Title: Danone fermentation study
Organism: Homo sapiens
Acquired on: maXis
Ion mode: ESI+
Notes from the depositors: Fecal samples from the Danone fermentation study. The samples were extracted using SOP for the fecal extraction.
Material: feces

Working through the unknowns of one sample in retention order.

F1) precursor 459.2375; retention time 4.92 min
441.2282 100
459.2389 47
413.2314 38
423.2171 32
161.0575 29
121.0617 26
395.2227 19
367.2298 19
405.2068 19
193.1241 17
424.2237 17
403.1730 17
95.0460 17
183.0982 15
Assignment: Losses from the precursor: CH2O2 to 413.2314, C4H8 to 403.1730. No confident formula. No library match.

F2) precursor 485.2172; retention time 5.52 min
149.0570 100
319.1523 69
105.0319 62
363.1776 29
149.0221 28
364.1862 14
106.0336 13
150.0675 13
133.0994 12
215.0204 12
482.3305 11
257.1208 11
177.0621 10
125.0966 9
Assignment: Best ion formula, uncertain: C27H33O8+. This scan alone may not settle the call. (p = 0.86).
Annotated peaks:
- 105.0319 C7H5O+
- 149.0221 C8H5O3+
- 150.0675 C9H10O2+•
- 257.1208 C9H21O8+
- 319.1523 C18H23O5+
- 363.1776 C20H27O6+
- 364.1862 C20H28O6+•
Candidates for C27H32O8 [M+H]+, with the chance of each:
- bis(2-benzoyloxyethyl) 2-propylhexanedioate, CCCC(CCCC(=O)OCCOC(=O)c1ccccc1)C(=O)OCCOC(=O)c1ccccc1, p=17%
- bis(2-ethoxybenzoyl) nonanedioate, CCOc1ccccc1C(=O)OC(=O)CCCCCCCC(=O)OC(=O)c1ccccc1OCC, p=3%
- something else, p=80%

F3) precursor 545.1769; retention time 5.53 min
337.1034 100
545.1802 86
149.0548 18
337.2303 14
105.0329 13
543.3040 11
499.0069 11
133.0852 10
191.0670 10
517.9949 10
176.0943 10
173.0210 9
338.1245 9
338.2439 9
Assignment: No confident formula. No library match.

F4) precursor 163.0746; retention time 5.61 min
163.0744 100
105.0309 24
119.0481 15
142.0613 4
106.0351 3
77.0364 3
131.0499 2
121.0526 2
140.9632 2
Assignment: The ion is C10H11O2+. This scan alone may not settle the call.

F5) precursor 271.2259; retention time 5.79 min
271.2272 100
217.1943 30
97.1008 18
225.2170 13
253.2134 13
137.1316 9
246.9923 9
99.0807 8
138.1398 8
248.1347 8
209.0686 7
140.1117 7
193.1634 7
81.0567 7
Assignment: Losses from the precursor: H2O to 253.2134. By mass alone: 137.1316 C10H17+, 99.0807 C6H11O+, 97.1008 C7H13+. No confident formula. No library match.

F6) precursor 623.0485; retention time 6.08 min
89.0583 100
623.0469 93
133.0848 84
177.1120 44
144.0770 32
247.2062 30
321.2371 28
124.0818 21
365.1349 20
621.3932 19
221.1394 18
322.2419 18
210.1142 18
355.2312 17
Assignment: By mass alone: 89.0583 C4H9O2+. Possible markers: 89.0583 (polyethylene glycol unit). No confident formula. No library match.

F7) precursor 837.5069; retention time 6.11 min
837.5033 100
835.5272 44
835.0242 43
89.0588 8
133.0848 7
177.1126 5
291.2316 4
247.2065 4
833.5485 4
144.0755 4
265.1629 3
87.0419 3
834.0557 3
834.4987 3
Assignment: By mass alone: 144.0755 C5H10N3O2+, 89.0588 C4H9O2+. Possible markers: 89.0588 (polyethylene glycol unit). No confident formula. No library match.

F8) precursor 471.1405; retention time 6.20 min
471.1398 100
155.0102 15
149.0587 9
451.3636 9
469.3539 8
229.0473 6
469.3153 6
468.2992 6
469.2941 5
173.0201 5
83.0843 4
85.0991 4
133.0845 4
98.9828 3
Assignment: By mass alone: 83.0843 C6H11+. No confident formula. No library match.

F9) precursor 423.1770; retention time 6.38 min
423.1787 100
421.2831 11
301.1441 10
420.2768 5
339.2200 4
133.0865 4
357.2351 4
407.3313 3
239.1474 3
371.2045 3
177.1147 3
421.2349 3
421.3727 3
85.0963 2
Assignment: No confident formula. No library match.

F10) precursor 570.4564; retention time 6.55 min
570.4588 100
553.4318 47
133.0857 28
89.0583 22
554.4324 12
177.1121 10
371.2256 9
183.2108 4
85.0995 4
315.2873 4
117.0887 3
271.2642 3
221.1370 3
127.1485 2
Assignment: By mass alone: 133.0857 C6H13O3+, 89.0583 C4H9O2+. Possible markers: 133.0857 (polyethylene glycol unit), 89.0583 (polyethylene glycol unit). No confident formula. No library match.

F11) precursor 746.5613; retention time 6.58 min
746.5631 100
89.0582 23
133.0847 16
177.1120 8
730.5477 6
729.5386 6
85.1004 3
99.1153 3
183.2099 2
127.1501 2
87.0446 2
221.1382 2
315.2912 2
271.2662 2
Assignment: Tentatively CCCCCCCCCCCCCOCCOCCOCCOCCOCCOCCOCCOCCOCCOCCOCCOCCO or a related isomer (C37H76O13, [M+NH4]+). Class: Organooxygen compounds. (p = 0.52).
Annotated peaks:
- 85.1004 C6H13+
- 89.0582 C4H9O2+
- 99.1153 C7H15+
- 133.0847 C6H13O3+
- 177.1120 C8H17O4+
- 183.2099 C13H27+
- 221.1382 C10H21O5+
- 746.5631 C37H80NO13+ (precursor)
Candidates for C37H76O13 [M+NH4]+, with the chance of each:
- CCCCCCCCCCCCCOCCOCCOCCOCCOCCOCCOCCOCCOCCOCCOCCOCCO, p=52%
- CC(C)CCCCCCCCCCOCCOCCOCCOCCOCCOCCOCCOCCOCCOCCOCCOCCO, p=4%
- something else, p=44%

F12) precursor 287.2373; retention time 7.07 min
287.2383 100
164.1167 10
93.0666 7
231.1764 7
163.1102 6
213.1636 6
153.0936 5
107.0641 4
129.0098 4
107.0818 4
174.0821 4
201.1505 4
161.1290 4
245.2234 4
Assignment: No confident formula. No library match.

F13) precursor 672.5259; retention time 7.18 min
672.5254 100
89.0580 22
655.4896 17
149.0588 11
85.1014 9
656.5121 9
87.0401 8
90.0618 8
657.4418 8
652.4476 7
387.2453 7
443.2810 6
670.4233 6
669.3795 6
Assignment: Best ion formula, uncertain: C34H74NO11+.

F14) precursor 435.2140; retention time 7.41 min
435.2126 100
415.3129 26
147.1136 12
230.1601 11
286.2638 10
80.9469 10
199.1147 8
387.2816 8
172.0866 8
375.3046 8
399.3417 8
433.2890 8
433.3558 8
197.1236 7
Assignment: No confident formula. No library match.

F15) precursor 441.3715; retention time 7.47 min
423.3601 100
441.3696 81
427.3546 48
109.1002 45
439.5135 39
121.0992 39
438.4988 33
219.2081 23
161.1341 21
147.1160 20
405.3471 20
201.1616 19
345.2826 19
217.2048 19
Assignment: The ion is C30H49O2+.

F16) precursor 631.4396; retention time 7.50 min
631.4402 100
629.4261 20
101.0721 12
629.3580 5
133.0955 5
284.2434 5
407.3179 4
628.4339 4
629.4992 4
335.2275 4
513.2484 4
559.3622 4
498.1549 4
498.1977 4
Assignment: By mass alone: 133.0955 C5H13N2O2+. No confident formula. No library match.

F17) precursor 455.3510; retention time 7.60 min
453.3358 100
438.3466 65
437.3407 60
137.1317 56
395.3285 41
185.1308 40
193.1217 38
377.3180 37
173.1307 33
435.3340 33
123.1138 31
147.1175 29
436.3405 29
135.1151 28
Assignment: The ion is C30H47O3+.

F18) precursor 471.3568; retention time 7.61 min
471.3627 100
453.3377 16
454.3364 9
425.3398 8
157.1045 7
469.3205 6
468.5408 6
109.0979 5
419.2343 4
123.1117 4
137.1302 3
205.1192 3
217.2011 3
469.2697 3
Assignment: No confident formula. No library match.

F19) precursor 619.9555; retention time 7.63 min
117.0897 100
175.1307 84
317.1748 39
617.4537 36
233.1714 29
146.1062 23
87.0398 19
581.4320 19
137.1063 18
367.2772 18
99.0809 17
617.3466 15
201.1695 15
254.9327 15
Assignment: By mass alone: 137.1063 C8H13N2+. No confident formula. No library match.

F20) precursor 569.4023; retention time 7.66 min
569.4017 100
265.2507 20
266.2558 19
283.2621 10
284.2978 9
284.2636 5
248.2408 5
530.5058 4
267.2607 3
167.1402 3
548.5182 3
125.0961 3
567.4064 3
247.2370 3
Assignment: Best ion formula, uncertain: C30H58NaO8+. This ion alone may not settle the call.

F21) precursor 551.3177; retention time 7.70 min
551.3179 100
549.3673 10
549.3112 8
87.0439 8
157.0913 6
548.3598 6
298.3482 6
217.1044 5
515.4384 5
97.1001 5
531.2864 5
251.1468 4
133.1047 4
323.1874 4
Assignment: By mass alone: 97.1001 C7H13+, 87.0439 C4H7O2+. No confident formula. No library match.

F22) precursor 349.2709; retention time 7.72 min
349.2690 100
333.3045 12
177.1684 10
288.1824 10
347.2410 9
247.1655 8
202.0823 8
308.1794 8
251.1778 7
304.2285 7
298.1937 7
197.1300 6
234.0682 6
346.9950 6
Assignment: The ion is C20H38NaO3+. This ion alone may not settle the call.

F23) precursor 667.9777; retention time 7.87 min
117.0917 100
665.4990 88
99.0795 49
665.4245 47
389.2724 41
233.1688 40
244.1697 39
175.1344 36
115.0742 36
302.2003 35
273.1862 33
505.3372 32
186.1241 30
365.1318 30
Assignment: No confident formula. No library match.

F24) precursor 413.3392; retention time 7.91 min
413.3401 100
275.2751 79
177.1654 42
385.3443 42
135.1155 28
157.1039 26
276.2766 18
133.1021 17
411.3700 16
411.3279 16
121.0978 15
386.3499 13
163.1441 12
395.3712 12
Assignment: The ion is C28H45O2+. This scan alone may not settle the call.

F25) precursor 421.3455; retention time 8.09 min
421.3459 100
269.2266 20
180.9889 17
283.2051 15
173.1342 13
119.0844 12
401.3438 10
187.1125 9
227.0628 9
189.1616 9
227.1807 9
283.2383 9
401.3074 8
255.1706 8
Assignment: Best ion formula, uncertain: C30H45O+. This scan alone may not settle the call.

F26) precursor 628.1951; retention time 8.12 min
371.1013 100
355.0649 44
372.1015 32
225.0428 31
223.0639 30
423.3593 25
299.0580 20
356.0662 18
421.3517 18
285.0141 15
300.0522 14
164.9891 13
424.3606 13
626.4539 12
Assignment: Likely siloxane background ion. This scan alone may not settle the call. (p = 0.93)

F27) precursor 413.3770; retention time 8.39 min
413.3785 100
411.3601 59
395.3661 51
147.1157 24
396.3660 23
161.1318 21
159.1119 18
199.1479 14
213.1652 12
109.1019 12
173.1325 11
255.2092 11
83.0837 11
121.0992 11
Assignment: Losses from the precursor: H2O to 395.3661. Formula candidates: C29H49O+ 0.90. If C29H49O+: peaks explained: 395.3661 C29H47+, 255.2092 C19H27+, 199.1479 C15H19+, 173.1325 C13H17+, 161.1318 C12H17+, 147.1157 C11H15+. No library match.

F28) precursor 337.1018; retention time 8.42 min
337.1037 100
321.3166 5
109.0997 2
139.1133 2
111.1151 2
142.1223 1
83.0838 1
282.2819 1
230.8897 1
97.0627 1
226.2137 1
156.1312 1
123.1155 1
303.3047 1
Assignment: By mass alone: 142.1223 C8H16NO+, 123.1155 C9H15+, 109.0997 C8H13+. No confident formula. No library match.

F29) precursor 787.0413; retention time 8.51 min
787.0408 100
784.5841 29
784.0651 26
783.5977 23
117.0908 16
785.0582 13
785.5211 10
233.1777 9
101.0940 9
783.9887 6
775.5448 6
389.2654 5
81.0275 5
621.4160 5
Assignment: By mass alone: 117.0908 C6H13O2+. No confident formula. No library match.
